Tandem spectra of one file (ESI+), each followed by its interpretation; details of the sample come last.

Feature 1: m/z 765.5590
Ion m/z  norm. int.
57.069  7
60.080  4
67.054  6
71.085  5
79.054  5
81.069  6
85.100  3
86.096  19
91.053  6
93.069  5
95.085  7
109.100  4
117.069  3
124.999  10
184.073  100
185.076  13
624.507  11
Tentatively the lipid PC O-36:6 (C44H78NO7P, [M+H]+). The selected precursor is its M+1 isotope peak. Retention 1043 s.

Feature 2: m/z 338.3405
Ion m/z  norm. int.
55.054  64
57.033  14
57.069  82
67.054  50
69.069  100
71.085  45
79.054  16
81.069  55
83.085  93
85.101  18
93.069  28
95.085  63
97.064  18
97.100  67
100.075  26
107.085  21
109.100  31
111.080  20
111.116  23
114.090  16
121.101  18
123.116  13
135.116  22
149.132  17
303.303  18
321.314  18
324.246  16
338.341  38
C22H44NO+; most likely C22H43NO as [M+H]+. No structure assigned. Class: Fatty Acyls. Retention 1055 s.

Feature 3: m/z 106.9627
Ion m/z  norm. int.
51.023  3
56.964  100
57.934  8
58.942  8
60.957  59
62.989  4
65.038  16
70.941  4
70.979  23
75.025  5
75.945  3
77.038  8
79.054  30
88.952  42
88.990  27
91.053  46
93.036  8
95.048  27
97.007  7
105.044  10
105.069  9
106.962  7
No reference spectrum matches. No confident formula. Losses from the precursor: H2O to 88.952, CH2O2 to 60.957. Retention 1206 s.

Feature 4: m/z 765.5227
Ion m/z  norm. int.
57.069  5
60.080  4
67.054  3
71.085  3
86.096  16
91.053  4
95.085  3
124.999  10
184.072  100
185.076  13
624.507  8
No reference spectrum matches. No confident formula. By mass alone: 86.096 C5H12N+, 57.069 C4H9+. Retention 1042 s.

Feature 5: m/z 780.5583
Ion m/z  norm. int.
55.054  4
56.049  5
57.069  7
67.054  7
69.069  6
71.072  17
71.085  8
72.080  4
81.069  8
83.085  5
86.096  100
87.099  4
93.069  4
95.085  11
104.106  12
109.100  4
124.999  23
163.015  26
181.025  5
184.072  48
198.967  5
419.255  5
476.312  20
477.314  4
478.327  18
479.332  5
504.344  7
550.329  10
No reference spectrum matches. No confident formula. By mass alone: 104.106 C5H14NO+, 95.085 C7H11+, 86.096 C5H12N+, 81.069 C6H9+, 71.085 C5H11+, 69.069 C5H9+, 67.054 C5H7+, 57.069 C4H9+. Retention 1037 s.

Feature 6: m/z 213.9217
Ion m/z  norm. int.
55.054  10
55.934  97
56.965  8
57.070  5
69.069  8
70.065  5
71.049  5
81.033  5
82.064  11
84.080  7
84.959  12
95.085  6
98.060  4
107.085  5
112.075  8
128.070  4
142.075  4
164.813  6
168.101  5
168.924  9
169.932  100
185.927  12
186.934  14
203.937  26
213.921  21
Likely inorganic or metal-containing ion. Retention 1126 s.

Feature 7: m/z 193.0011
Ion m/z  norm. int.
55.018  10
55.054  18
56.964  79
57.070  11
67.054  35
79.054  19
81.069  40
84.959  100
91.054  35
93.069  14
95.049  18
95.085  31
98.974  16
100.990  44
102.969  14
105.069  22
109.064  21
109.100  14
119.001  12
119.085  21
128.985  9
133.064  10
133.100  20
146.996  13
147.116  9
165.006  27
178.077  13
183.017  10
Reads as calcium adduct ion (CaC4H9O6+). Retention 1172 s.

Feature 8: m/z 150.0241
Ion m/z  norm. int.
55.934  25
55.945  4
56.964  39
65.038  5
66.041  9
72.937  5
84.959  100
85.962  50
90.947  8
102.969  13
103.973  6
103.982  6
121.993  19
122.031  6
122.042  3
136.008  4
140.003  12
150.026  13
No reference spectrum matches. No confident formula. Losses from the precursor: C2H4 to 121.993. Retention 1065 s.

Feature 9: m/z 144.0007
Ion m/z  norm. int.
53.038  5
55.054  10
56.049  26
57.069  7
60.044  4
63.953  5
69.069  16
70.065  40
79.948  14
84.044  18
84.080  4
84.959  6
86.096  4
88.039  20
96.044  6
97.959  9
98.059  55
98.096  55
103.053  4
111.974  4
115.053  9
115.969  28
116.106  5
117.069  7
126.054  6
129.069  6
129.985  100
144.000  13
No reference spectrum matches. No confident formula. Losses from the precursor: C2H4 to 115.969. Retention 1110 s.

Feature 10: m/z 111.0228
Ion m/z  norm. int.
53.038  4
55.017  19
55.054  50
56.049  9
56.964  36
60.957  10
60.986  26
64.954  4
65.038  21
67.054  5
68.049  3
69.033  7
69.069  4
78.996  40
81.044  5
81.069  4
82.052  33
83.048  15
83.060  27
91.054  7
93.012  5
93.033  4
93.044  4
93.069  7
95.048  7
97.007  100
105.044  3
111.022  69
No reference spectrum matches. No confident formula. Losses from the precursor: CH4O to 78.996. Retention 1079 s.

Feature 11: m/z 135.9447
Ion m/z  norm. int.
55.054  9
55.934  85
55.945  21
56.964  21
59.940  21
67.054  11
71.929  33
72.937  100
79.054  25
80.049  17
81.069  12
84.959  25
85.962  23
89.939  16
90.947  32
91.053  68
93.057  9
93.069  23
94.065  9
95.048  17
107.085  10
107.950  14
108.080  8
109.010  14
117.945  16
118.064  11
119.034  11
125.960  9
Likely inorganic or metal-containing ion. Retention 1125 s.

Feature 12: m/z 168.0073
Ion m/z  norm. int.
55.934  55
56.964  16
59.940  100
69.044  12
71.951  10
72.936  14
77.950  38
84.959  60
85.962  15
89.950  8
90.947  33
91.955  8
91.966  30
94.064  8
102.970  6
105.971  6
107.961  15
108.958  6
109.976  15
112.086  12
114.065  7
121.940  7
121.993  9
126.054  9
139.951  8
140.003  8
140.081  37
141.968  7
Likely inorganic or metal-containing ion. Retention 1082 s.

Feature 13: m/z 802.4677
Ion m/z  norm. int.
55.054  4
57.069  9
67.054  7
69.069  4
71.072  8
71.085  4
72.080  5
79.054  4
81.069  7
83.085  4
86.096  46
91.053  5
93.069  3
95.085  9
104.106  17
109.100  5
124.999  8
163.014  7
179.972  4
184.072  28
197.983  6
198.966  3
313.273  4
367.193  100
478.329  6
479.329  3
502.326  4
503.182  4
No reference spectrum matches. No confident formula. By mass alone: 104.106 C5H14NO+, 95.085 C7H11+, 86.096 C5H12N+, 81.069 C6H9+, 72.080 C4H10N+, 67.054 C5H7+, 57.069 C4H9+. Commonly read as 104.106 (choline), though other structures fit. Retention 1046 s.

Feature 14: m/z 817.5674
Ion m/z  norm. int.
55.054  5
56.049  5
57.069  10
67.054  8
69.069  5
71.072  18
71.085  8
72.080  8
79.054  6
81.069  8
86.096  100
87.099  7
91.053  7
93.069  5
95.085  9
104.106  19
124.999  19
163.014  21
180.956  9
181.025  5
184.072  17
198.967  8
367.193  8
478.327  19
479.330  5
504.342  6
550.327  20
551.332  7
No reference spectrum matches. No confident formula. By mass alone: 104.106 C5H14NO+, 95.085 C7H11+, 86.096 C5H12N+, 81.069 C6H9+, 72.080 C4H10N+, 71.085 C5H11+, 67.054 C5H7+, 57.069 C4H9+. Commonly read as 104.106 (choline), though other structures fit. Retention 1043 s.

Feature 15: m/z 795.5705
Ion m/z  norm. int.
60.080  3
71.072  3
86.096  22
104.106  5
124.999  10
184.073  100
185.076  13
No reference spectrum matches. No confident formula. By mass alone: 104.106 C5H14NO+, 86.096 C5H12N+. Retention 1048 s.

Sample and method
Organism or sample type: Homo sapiens
Acquired on: Orbitrap Fusion Lumos
Method: C18 HSS T3, positive mode
Material: plasma (NIST RM 8231 suite)
Extract: cold ethanol protein precipitation
Group: suite 1 material B
Project: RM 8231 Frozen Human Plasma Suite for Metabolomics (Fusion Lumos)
